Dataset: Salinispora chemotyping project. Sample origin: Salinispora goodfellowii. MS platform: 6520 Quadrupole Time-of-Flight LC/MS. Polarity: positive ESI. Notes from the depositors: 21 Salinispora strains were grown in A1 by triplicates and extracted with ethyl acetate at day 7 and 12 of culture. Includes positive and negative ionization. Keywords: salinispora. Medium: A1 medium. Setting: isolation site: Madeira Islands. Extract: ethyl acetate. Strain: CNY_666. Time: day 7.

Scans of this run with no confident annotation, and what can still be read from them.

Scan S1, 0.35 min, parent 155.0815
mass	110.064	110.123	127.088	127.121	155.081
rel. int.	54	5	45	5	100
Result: Ion formula probably C7H11N2O2+. This scan alone may not settle the call.

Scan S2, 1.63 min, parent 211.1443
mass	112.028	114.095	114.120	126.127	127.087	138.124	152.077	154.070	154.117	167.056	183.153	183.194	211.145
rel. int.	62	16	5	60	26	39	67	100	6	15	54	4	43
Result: Composition C11H19N2O2+; not identified further.

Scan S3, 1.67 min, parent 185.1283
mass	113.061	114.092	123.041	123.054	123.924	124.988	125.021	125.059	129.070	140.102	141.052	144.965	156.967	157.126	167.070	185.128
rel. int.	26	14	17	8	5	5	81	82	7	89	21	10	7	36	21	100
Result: Ion formula probably C9H17N2O2+. This scan alone may not settle the call. Some main peaks are unassigned, so the spectrum may be mixed.

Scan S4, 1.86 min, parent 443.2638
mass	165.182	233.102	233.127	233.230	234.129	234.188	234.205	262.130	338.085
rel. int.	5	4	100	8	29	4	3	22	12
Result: [2M+Na]+ of C11H18N2O2; a weak lead is Cyclo(proline-leucine), CC(C)CC1NC(=O)C2CCCN2C1=O or something close to it. Another ion of the same compound would help confirm this.

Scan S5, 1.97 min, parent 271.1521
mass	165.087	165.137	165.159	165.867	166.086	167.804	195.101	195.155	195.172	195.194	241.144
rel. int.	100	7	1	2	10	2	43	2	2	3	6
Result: Not annotated.

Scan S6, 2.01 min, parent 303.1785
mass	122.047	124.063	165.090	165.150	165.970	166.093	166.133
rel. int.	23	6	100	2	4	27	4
ion	C6H6N2O+•	-	-	-	-	-	-
Result: Ion formula probably C11H23N6O4+. This scan alone may not settle the call.

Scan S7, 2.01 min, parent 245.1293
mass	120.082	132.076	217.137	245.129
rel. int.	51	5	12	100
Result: Ion formula probably C14H17N2O2+. This scan alone may not settle the call.

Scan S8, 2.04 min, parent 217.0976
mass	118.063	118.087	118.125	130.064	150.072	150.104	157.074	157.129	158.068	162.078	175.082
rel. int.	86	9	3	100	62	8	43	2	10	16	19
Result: Composition C12H13N2O2+; not identified further. This scan alone may not settle the call. Some main peaks are unassigned, so the spectrum may be mixed.

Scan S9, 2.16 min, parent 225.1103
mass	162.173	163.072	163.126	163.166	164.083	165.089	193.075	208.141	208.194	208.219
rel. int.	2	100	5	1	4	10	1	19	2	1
ion	-	C6H7N6+ (loss of C2H6O2)	-	-	-	-	-	-	-	-
Result: Tentatively 2-[(2,6-diaminopurin-9-yl)methoxy]ethanol, Nc1nc(N)c2ncn(COCCO)c2n1 (C8H12N6O2, [M+H]+). This scan alone may not settle the call.
Possible structures for C8H12N6O2 [M+H]+ (probability): 2-[(2,6-diaminopurin-9-yl)methoxy]ethanol, Nc1nc(N)c2ncn(COCCO)c2n1 0.63; not listed 0.37

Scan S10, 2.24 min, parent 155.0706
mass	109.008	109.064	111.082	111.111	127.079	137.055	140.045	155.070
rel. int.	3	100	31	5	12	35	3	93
ion	-	C7H9O+ (loss of CH2O2)	-	-	-	-	-	precursor
Result: Ion C8H11O3+, likely [M+H]+ of C8H10O3; structure open.

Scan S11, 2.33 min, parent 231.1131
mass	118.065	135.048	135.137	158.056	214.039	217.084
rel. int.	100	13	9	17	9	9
ion	C8H8N+	-	-	-	-	-
Result: Ion C13H15N2O2+, likely [M+H]+ of C13H14N2O2; structure open.

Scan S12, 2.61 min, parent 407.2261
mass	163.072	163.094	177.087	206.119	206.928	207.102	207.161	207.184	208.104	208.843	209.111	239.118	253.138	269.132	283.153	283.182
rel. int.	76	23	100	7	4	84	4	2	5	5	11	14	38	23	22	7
ion	C6H7N6+	-	-	C12H16NO2+	-	-	-	-	-	-	-	-	C9H21N2O6+	-	C13H21N3O4+•	-
Result: Ion C15H31N6O7+, likely [M+H]+ of C15H30N6O7; structure open.
Possible structures for C15H30N6O7 [M+H]+ (probability): COCOCN(COC)c1nc(N(CO)COC)nc(N(COC)COC)n1 0.49; not listed 0.51

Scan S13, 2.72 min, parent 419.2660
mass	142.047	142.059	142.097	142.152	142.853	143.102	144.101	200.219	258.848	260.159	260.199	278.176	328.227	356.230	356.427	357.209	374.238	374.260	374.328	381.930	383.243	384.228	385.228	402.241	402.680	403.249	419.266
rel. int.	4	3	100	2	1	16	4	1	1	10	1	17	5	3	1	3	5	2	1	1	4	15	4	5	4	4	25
ion	-	-	C6H12N3O+	-	-	-	-	-	-	C11H22N3O4+	-	C16H24NO3+	C21H30NO2+ (loss of CH5N3O2)	-	-	-	-	-	-	-	-	C22H30N3O3+ (loss of H2O + NH3)	-	C22H32N3O4+ (loss of NH3)	-	-	precursor
Result: Ion C22H35N4O4+, likely [M+H]+ of C22H34N4O4; structure open. Likely class: Carboxylic acids and derivatives.

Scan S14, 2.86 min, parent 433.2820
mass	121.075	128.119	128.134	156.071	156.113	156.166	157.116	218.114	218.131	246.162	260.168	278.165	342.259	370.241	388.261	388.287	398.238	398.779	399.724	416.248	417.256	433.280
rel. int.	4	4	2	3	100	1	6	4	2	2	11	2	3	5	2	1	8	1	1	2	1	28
ion	C7H9N2+	-	-	-	C7H14N3O+	-	-	-	-	-	-	-	-	-	-	-	-	-	-	-	-	precursor
Result: Ion formula probably C23H37N4O4+.

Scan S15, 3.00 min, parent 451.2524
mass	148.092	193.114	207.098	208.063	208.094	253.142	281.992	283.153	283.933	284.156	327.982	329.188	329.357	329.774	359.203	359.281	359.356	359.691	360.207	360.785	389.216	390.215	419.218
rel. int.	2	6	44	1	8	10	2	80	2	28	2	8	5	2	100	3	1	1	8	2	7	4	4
ion	-	-	-	-	-	-	-	-	-	-	-	-	-	-	C14H27N6O5+ (loss of C3H8O3)	-	-	-	-	-	C15H29N6O6+ (loss of C2H6O2)	-	-
Result: Ion formula probably C17H35N6O8+.
Possible structures for C17H34N6O8 [M+H]+ (probability): COCOCN(COC)c1nc(N(COC)COC)nc(N(COC)COCOC)n1 0.16; not listed 0.84

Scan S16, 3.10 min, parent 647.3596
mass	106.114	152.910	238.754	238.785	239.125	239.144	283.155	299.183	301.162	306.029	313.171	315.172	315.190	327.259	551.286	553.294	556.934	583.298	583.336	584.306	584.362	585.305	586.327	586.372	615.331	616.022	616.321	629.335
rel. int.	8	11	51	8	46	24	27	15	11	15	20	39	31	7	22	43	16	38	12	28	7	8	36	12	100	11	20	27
ion	-	-	-	-	C11H17N3O3+•	C17H19O+	C16H19N4O+	C14H25N3O4+•	-	-	C22H21N2+	-	-	-	C35H39N2O4+ (loss of C5H8N2)	C37H37N4O+ (loss of C3H10O3)	-	C39H39N2O3+ (loss of CH8N2O)	C36H45N3O4+•	C39H40N2O3+•	-	-	-	-	C39H43N4O3+ (loss of CH4O)	-	-	-
Result: Ion formula probably C40H47N4O4+. This scan alone may not settle the call.
Possible structures for C40H46N4O4 [M+H]+ (probability): CCC12C=CCN3CCC4(c5ccccc5NC45OC4(CC)CC67CC(C(=O)OC)=C8Nc9ccccc9C8(CCN6C4C5C1)C7O)C32 0.15; CCC12CC34CC(C(=O)OC)=C5Nc6ccccc6C56CCN3C1C1CC3(C(C)O)CCCN5CCC7(c8ccccc8N(C64)C17O2)C53 (in silico) 0.03; not listed 0.82

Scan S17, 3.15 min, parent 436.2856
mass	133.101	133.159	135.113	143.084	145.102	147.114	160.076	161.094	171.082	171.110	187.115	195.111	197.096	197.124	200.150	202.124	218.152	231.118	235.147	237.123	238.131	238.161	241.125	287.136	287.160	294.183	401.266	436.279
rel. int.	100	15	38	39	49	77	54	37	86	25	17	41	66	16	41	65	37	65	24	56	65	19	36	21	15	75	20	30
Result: Ion formula probably C28H38NO3+.

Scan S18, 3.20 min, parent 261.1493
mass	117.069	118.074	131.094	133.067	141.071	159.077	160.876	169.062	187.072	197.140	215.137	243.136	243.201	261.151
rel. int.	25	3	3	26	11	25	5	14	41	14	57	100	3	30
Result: Ion C16H21O3+, likely [M+H]+ of C16H20O3; structure open. Some main peaks are unassigned, so the spectrum may be mixed.

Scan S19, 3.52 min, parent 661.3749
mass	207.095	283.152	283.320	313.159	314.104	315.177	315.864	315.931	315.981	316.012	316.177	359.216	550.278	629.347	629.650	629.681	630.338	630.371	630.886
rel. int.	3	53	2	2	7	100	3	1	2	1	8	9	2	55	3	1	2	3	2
ion	-	C15H23O5+	-	-	-	-	-	-	-	-	-	-	-	C39H49O7+ (loss of CH4O)	-	-	-	-	-
Result: Ion formula probably C40H53O8+. This scan alone may not settle the call.
